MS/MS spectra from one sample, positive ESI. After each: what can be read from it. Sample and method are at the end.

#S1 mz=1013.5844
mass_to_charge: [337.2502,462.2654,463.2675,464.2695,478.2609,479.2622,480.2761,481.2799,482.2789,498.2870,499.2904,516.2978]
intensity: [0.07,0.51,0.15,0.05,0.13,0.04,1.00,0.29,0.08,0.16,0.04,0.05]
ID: Ion formula probably C52H89N2O13S2+. This ion alone may not settle the call. RT 252 s.
Peak formulas, by exact mass: m/z 337.2502 C19H33N2O3+

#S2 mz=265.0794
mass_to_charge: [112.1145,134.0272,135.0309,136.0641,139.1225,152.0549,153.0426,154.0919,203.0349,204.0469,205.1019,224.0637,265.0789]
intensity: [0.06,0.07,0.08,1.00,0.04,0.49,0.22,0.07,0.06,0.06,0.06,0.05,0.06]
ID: Ion formula probably C10H14N2NaO5+. This ion alone may not settle the call. RT 27 s.
Peak formulas, by exact mass: m/z 136.0641 C7H8N2O+• | m/z 152.0549 C4H10NO5+ | m/z 265.0789 C10H14N2NaO5+ (precursor)

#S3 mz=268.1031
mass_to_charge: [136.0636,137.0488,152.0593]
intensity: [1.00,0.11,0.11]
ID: [M+H]+ of C10H13N5O4; best candidate, uncertain: Adenosine, Nc1ncnc2c1ncn2C1OC(CO)C(O)C1O. RT 39 s.
Possible structures for C10H13N5O4 [M+H]+ (probability): 0.67 Adenosine, Nc1ncnc2c1ncn2C1OC(CO)C(O)C1O | 0.33 not listed
Peak formulas, by exact mass: m/z 136.0636 C7H8N2O+• | m/z 137.0488 C7H7NO2+• | m/z 152.0593 C7H8N2O2+•

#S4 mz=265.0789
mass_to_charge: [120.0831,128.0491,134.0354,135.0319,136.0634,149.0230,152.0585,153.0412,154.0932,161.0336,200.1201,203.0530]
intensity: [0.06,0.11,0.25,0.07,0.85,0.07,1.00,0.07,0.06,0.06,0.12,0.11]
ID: Ion formula probably C10H14N2NaO5+. This ion alone may not settle the call. RT 29 s.
Peak formulas, by exact mass: m/z 128.0491 C9H6N+ | m/z 136.0634 C7H8N2O+• | m/z 149.0230 C8H5O3+ | m/z 152.0585 C7H8N2O2+• | m/z 161.0336 C6H6N2NaO2+

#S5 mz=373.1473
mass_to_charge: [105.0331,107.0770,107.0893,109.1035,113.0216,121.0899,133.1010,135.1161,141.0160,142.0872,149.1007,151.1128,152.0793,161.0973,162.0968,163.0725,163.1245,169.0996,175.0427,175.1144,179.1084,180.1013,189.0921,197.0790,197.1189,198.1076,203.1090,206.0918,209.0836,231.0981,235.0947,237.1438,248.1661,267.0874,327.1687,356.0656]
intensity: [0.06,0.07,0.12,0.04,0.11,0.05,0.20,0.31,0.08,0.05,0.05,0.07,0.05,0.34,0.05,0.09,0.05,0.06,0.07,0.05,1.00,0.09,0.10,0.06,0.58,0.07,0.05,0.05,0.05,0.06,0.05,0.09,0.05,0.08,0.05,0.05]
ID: Ion C17H25O9+, likely [M+H]+ of C17H24O9; structure open. RT 161 s.
Peak formulas, by exact mass: m/z 105.0331 C7H5O+ | m/z 133.1010 C10H13+ | m/z 135.1161 C10H15+ | m/z 151.1128 C10H15O+ | m/z 161.0973 C11H13O+ | m/z 179.1084 C11H15O2+ | m/z 189.0921 C12H13O2+ | m/z 197.1189 C11H17O3+ | m/z 267.0874 C13H15O6+

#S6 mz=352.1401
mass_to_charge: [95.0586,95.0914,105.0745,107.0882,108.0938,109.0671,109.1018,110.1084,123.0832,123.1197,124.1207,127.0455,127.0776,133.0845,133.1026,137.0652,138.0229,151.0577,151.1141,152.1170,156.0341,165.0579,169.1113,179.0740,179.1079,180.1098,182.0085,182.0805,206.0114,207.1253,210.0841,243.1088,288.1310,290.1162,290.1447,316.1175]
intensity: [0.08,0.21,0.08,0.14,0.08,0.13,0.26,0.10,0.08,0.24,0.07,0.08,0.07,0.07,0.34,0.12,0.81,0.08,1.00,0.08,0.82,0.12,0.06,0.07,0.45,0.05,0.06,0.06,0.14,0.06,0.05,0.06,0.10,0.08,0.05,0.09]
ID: By mass alone: 133.1026 C10H13+, 109.1018 C8H13+. RT 190 s.

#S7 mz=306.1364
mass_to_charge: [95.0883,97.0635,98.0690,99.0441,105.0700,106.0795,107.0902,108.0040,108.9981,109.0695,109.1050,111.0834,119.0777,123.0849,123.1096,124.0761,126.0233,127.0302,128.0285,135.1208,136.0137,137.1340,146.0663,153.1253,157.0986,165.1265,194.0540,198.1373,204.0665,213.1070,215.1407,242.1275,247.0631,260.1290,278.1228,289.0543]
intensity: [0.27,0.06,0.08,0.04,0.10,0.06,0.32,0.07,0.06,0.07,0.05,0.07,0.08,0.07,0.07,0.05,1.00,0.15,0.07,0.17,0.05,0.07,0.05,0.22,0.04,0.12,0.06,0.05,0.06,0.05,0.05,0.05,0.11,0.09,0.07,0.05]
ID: Losses from the precursor: C3H9N to 247.0631. By mass alone: 137.1340 C10H17+, 105.0700 C8H9+. RT 201 s.

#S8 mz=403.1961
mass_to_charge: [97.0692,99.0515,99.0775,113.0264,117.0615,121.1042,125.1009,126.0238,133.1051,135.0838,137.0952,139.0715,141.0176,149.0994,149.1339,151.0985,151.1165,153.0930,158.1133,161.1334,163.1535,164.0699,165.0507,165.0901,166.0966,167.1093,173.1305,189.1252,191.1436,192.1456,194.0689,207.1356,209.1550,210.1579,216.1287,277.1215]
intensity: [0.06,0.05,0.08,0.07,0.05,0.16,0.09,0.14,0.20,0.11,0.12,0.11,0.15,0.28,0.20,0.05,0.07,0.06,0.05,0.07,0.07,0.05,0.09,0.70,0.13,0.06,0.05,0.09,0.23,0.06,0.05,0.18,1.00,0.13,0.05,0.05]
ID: Ion C19H31O9+, likely [M+H]+ of C19H30O9; structure open. RT 173 s.

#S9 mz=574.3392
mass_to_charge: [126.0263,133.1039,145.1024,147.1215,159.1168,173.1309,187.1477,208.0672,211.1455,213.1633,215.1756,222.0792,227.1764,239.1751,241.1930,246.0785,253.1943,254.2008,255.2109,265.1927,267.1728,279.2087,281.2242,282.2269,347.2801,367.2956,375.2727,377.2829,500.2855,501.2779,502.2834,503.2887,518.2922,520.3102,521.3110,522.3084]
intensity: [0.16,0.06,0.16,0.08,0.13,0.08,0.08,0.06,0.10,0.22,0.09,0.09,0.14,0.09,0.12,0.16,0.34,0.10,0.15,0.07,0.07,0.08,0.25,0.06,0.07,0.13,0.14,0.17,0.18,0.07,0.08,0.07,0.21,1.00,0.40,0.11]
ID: [M+H]+ of C29H51NO8S; probably CC(CCC(O)C(C)C(=O)NCCS(=O)(=O)O)C1CCC2C3C(O)CC4CC(O)CCC4(C)C3CC(O)C12C or a near isomer. Likely class: Steroids and steroid derivatives. RT 270 s.
Peak formulas, by exact mass: m/z 133.1039 C7H17S+ | m/z 145.1024 C11H13+ | m/z 147.1215 C8H19S+ | m/z 159.1168 C12H15+ | m/z 187.1477 C14H19+ | m/z 213.1633 C16H21+ | m/z 222.0792 C8H16NO4S+ | m/z 253.1943 C19H25+ | m/z 255.2109 C19H27+ | m/z 377.2829 C27H37O+ | m/z 502.2834 C25H44NO7S+ (C4H8O lost) | m/z 520.3102 C29H46NO5S+ (3 H2O lost) | m/z 522.3084 C25H48NO8S+ (C4H4 lost)

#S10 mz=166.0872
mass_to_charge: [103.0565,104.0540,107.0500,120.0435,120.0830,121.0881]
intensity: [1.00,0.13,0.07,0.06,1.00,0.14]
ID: Losses from the precursor: CH2O2 to 120.0830. By mass alone: 107.0500 C7H7O+. RT 101 s.

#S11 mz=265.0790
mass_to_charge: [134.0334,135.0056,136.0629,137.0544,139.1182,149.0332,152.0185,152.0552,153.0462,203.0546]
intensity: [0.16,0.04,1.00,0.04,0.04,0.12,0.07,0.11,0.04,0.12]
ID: [M+Na]+ of C10H14N2O5; a weak lead is 5-Methyl-3-deoxyuridine, Cc1cn(C2OC(CO)CC2O)c(=O)[nH]c1=O or something close to it. This ion alone may not settle the call. RT 34 s.
Peak formulas, by exact mass: m/z 135.0056 C5H4NaO3+ | m/z 136.0629 C7H8N2O+• | m/z 149.0332 C5H6N2NaO2+ | m/z 152.0552 C4H10NO5+ | m/z 203.0546 C9H10NNaO3+•

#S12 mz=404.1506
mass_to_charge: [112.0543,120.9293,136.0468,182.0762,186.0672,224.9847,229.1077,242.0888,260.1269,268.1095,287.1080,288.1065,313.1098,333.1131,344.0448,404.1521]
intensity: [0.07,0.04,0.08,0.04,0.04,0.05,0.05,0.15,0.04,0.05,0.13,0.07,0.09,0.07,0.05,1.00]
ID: Ion formula probably C15H27NNaO10+. This scan alone may not settle the call. RT 46 s.

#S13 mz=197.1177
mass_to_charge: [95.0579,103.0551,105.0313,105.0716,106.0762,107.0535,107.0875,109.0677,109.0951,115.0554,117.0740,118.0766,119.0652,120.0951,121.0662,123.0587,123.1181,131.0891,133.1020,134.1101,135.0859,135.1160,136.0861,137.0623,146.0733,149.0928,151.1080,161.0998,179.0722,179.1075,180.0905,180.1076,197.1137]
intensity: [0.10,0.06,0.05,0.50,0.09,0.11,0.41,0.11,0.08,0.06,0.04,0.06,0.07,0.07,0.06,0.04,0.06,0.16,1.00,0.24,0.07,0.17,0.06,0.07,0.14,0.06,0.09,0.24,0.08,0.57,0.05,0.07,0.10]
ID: [M+H]+ of C11H16O3; best candidate, uncertain: Loliolide, CC1(C)CC(O)CC2(C)OC(=O)C=C12. This scan alone may not settle the call. RT 189 s.
Possible structures for C11H16O3 [M+H]+ (probability): 0.54 Loliolide, CC1(C)CC(O)CC2(C)OC(=O)C=C12 | 0.46 not listed
Peak formulas, by exact mass: m/z 103.0551 C8H7+ (C3H10O3 lost) | m/z 115.0554 C9H7+ (C2H10O3 lost) | m/z 121.0662 C8H9O+ (C3H8O2 lost) | m/z 123.1181 C9H15+ (C2H2O3 lost) | m/z 133.1020 C10H13+ (CH2O2 + H2O lost) | m/z 134.1101 C10H14+• | m/z 146.0733 C10H10O+• | m/z 179.1075 C11H15O2+ (H2O lost)

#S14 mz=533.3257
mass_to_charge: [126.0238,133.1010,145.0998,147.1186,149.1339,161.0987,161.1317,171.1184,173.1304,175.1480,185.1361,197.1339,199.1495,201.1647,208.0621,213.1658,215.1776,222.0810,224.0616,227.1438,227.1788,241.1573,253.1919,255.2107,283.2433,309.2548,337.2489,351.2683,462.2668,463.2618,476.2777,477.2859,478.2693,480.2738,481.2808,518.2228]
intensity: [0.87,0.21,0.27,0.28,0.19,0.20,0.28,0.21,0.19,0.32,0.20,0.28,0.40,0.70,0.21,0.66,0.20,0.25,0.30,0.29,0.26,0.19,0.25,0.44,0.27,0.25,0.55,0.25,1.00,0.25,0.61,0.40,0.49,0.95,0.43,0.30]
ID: [M+NH4]+ of C26H45NO7S; probably CC(CC(O)C(=O)NCCS(=O)(=O)O)C1CCC2C3C(O)CC4CC(O)CCC4(C)C3CCC12C or a near isomer. RT 251 s.
Possible structures for C26H45NO7S [M+NH4]+ (probability): 0.31 CC(CC(O)C(=O)NCCS(=O)(=O)O)C1CCC2C3C(O)CC4CC(O)CCC4(C)C3CCC12C | 0.69 not listed
Peak formulas, by exact mass: m/z 133.1010 C10H13+ | m/z 149.1339 C11H17+ | m/z 171.1184 C13H15+ | m/z 175.1480 C13H19+ | m/z 185.1361 C11H21S+ | m/z 197.1339 C15H17+ | m/z 199.1495 C15H19+ | m/z 201.1647 C15H21+ | m/z 208.0621 C10H10NO4+ | m/z 213.1658 C16H21+ | m/z 215.1776 C11H23N2O2+ | m/z 222.0810 C8H16NO4S+ | m/z 227.1438 C16H19O+ | m/z 227.1788 C17H23+ | m/z 241.1573 C12H21N2O3+ | m/z 253.1919 C14H25N2O2+ | m/z 255.2107 C19H27+ | m/z 283.2433 C21H31+ | m/z 309.2548 C18H33N2O2+ | m/z 337.2489 C19H33N2O3+ | m/z 462.2668 C26H40NO4S+ (H9NO3 lost) | m/z 463.2618 C25H39N2O4S+ (CH10O3 lost)

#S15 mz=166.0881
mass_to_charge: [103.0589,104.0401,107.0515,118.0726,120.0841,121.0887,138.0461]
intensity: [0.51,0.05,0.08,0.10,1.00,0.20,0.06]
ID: Losses from the precursor: CH2O2 to 120.0841. Tentative formulas, best first: C6H16NO2S+, score 0.47. RT 86 s.

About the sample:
Source given for the study: animalia
Acquired on: maXis
Preparation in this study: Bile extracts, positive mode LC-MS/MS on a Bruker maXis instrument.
Method: positive mode LC-MS/MS, maXis
Material: bile
Dataset: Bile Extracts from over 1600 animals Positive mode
